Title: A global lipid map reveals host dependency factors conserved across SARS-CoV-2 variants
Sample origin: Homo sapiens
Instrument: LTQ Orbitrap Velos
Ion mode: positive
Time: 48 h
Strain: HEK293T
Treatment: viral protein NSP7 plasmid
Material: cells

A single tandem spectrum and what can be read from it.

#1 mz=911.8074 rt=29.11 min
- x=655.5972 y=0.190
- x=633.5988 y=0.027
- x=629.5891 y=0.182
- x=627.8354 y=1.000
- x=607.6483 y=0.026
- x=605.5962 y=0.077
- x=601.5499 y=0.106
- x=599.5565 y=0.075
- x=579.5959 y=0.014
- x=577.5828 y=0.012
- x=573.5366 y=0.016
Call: Ion formula C57H108NaO6+; adduct and structure open. This scan alone may not settle the call. Some main peaks are unassigned, so the spectrum may be mixed.
